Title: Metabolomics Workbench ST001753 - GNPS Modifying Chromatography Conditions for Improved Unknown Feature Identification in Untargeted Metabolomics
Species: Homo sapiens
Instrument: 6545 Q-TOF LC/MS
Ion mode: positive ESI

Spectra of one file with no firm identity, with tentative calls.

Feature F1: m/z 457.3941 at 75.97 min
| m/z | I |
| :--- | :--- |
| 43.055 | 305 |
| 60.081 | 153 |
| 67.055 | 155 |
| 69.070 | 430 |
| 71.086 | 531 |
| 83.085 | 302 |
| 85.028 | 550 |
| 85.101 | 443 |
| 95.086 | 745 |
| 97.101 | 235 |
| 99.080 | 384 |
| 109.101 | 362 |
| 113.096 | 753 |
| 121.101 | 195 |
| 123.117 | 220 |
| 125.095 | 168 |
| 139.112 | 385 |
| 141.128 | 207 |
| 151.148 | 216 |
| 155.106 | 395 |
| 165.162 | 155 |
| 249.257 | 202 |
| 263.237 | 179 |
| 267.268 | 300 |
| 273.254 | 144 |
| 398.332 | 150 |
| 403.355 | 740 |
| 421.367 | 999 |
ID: Fragments with one fitting formula: 151.148 C11H19+, 141.128 C9H17O+, 123.117 C9H15+, 121.101 C9H13+, 109.101 C8H13+, 97.101 C7H13+, 95.086 C7H11+, 85.101 C6H13+, 85.028 C4H5O2+, 83.085 C6H11+, 71.086 C5H11+, 69.070 C5H9+, 60.081 C3H10N+, 43.055 C3H7+. Commonly read as 85.028 (the acylcarnitine marker), though other structures fit.

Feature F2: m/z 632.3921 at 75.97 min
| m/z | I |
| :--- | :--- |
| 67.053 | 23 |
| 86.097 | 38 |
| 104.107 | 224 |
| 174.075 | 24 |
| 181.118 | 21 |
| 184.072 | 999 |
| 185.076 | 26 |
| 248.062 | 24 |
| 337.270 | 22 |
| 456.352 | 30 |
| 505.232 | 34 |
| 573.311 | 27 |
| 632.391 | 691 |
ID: Tentatively the lipid PS 26:1 (C32H60NO10P, [M+H-H2O]+).
Peaks:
632.391 C32H59NO9P+ precursor
184.072 C5H15NO4P+
104.107 C5H14NO+

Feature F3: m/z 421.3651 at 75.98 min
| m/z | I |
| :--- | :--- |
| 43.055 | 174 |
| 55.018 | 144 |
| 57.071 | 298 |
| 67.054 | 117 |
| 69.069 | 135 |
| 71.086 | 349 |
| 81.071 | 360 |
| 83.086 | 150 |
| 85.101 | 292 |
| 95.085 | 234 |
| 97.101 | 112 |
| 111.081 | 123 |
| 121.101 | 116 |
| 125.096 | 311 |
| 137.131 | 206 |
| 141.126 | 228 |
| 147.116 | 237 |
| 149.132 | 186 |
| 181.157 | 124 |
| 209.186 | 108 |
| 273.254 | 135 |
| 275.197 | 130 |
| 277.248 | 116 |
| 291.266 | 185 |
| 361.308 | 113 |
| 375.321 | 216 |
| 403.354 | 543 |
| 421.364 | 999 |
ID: Tentative composition C27H49O3+.
Peaks:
421.364 C27H49O3+ precursor
403.354 C27H47O2+
361.308 C24H41O2+
291.266 C20H35O+
149.132 C11H17+
147.116 C11H15+
141.126 C9H17O+
125.096 C8H13O+
121.101 C9H13+
111.081 C7H11O+
97.101 C7H13+
95.085 C7H11+
85.101 C6H13+
83.086 C6H11+
81.071 C6H9+
71.086 C5H11+
69.069 C5H9+
67.054 C5H7+
57.071 C4H9+
55.018 C3H3O+
43.055 C3H7+

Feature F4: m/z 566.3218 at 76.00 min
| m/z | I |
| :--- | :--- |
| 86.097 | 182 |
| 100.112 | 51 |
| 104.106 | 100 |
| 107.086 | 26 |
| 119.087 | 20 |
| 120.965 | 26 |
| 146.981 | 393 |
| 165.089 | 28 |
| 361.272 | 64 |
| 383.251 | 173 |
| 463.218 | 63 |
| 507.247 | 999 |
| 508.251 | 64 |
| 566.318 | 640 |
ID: Probably LPC 20:4, C28H50NO7P, as [M+Na]+.
Peaks:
566.318 C28H50NNaO7P+ precursor
507.247 C25H41NaO7P+
463.218 C23H37NaO6P+
146.981 C2H5NaO4P+
104.106 C5H14NO+
100.112 C6H14N+
86.097 C5H12N+

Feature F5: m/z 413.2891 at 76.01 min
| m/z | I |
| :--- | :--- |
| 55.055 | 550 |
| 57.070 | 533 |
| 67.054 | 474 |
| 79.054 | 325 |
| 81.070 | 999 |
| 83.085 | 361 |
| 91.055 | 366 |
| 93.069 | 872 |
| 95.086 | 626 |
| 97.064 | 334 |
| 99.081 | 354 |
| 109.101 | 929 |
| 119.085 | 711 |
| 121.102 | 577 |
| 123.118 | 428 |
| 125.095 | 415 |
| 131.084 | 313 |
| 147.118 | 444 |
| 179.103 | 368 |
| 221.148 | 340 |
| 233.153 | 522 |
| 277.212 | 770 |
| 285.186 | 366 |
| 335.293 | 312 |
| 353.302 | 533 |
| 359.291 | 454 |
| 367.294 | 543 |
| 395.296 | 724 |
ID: Tentative composition C23H41O6+.
Peaks:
335.293 C22H39O2+
125.095 C8H13O+
123.118 C9H15+
121.102 C9H13+
119.085 C9H11+
109.101 C8H13+
99.081 C6H11O+
97.064 C6H9O+
95.086 C7H11+
93.069 C7H9+
91.055 C7H7+
83.085 C6H11+
81.070 C6H9+
79.054 C6H7+
67.054 C5H7+
57.070 C4H9+
55.055 C4H7+

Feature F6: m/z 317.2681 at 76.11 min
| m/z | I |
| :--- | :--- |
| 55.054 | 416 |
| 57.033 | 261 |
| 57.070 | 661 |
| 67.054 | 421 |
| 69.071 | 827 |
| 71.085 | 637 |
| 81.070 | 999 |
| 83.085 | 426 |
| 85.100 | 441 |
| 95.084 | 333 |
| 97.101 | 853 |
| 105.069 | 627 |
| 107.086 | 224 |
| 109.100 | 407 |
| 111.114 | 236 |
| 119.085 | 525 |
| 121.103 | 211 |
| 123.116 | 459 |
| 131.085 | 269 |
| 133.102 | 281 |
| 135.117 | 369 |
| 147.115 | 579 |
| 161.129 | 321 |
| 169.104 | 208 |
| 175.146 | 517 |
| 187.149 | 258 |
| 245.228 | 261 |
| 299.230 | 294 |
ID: [M+H]+ of C18H36O4; probably 9,10-Dihydroxystearic acid, CCCCCCCCC(O)C(O)CCCCCCCC(=O)O or a near isomer.
Peaks:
245.228 C18H29+
147.115 C11H15+
135.117 C10H15+
133.102 C10H13+
131.085 C10H11+
123.116 C9H15+
119.085 C9H11+
109.100 C8H13+
107.086 C8H11+
105.069 C8H9+
97.101 C7H13+
95.084 C7H11+
85.100 C6H13+
83.085 C6H11+
81.070 C6H9+
71.085 C5H11+
69.071 C5H9+
67.054 C5H7+
57.070 C4H9+
57.033 C3H5O+
55.054 C4H7+

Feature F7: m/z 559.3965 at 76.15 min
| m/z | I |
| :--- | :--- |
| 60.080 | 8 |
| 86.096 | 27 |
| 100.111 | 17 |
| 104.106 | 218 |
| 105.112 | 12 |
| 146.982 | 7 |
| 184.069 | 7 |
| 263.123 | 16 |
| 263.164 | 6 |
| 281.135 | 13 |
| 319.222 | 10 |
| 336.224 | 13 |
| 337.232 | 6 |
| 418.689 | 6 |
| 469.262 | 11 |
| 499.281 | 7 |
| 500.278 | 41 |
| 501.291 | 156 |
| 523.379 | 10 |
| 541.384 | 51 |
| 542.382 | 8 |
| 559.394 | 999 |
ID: Mass differences fit H2O to 541.384. Fragments with one fitting formula: 104.106 C5H14NO+, 100.111 C6H14N+, 86.096 C5H12N+. Commonly read as 104.106 (choline), though other structures fit.

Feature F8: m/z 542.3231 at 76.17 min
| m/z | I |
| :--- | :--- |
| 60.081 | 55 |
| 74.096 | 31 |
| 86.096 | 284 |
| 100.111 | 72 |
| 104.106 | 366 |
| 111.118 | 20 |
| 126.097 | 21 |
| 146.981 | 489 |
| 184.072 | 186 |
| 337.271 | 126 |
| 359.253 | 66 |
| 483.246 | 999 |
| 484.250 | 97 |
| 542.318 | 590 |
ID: Ion C26H50NNaO7P+, likely [M+Na]+ of C26H50NO7P; structure open. Likely class: Glycerophospholipids.
Peaks:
542.318 C26H50NNaO7P+ precursor
483.246 C23H41NaO7P+
359.253 C21H36NaO3+
146.981 C2H5NaO4P+
104.106 C5H14NO+
100.111 C6H14N+
86.096 C5H12N+
60.081 C3H10N+
